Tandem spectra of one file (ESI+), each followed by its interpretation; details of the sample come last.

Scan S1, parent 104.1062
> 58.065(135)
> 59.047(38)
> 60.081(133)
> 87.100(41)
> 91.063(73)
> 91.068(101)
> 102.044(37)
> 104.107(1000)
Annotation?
Composition C5H14NO+; not identified further. Retention time: 7.6 min.

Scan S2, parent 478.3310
> 56.050(23)
> 57.070(93) <C4H9+>
> 69.070(30) <C5H9+>
> 71.073(135)
> 71.086(48) <C5H11+>
> 85.101(54) <C6H13+>
> 86.096(690) <C5H12N+>
> 91.066(244)
> 95.086(45) <C7H11+>
> 98.984(54) <H4O4P+>
> 125.000(188) <C2H6O4P+>
> 130.971(31)
> 136.999(40) <C3H6O4P+>
> 163.015(215) <C5H8O4P+>
> 184.073(85) <C5H15NO4P+>
> 327.755(31)
> 419.255(43) <C21H40O6P+ loss of C3H9N>
> 478.329(1000) <C24H49NO6P+ precursor>
Best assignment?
Probably LPC 16:0, C24H50NO7P, as [M+H-H2O]+. Retention time: 7.6 min.

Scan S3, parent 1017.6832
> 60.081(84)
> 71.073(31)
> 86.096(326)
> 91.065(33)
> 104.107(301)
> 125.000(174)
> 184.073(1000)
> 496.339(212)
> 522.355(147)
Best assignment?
Small ions: 104.107 C5H14NO+, 86.096 C5H12N+, 60.081 C3H10N+. Retention time: 7.6 min.

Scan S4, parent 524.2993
> 60.081(88) <C3H10N+>
> 71.073(35)
> 86.096(392) <C5H12N+>
> 87.100(91)
> 98.984(31)
> 104.107(78) <C5H14NO+>
> 125.000(264) <C2H6O4P+>
> 184.073(1000) <C5H15NO4P+>
> 185.077(278)
> 186.078(73)
Annotation?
Tentatively the lipid PC 16:1;O (C24H46NO9P, [M+H]+). Retention time: 7.6 min.

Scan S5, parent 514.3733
> 55.054(143) <C4H7+>
> 57.070(424) <C4H9+>
> 59.049(922) <C3H7O+>
> 73.028(126) <C3H5O2+>
> 73.065(70) <C4H9O+>
> 83.085(81) <C6H11+>
> 87.044(117) <C4H7O2+>
> 87.080(151) <C5H11O+>
> 89.060(1000)
> 90.063(50)
> 91.065(499)
> 101.060(75) <C5H9O2+>
> 101.096(293) <C6H13O+>
> 103.075(241) <C5H11O2+>
> 108.122(39)
> 115.112(52) <C7H15O+>
> 131.107(89) <C7H15O2+>
> 133.086(226)
> 145.122(281) <C8H17O2+>
> 147.101(92) <C7H15O3+>
> 159.138(219) <C9H19O2+>
> 160.810(39)
> 161.117(41) <C8H17O3+>
> 177.112(67)
> 189.148(104) <C10H21O3+>
> 191.128(64) <C9H19O4+>
> 203.164(120) <C11H23O3+>
> 294.989(38)
What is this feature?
Tentative composition C28H52NO7+. Another ion of the same compound would help confirm this. Retention time: 7.6 min.

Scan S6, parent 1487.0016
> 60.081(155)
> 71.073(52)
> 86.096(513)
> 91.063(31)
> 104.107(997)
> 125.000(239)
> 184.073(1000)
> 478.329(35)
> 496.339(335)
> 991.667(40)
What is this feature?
Small ions: 104.107 C5H14NO+, 86.096 C5H12N+, 60.081 C3H10N+. Retention time: 7.6 min.

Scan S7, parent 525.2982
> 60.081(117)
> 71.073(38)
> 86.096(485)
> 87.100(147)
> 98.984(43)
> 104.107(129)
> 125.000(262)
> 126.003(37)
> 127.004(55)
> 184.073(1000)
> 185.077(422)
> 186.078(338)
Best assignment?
Small ions: 104.107 C5H14NO+, 86.096 C5H12N+, 60.081 C3H10N+. Retention time: 7.6 min.

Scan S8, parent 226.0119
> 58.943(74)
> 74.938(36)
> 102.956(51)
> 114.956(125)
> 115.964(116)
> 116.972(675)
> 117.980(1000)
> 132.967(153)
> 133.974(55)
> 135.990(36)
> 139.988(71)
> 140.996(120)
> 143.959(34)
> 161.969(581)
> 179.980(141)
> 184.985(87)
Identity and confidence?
Likely inorganic or metal-containing ion. Retention time: 7.7 min.

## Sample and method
Organism or sample type: Mus musculus
Instrument: Q Exactive
Preparation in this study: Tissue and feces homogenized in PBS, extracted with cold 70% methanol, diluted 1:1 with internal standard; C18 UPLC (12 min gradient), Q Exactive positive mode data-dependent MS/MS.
Sample metadata: material: blood serum; genotype: Baat knockout; extract: 70% methanol
Dataset: BAAT knockout mouse metabolome
Keywords: Mouse, bile acid, BAAT
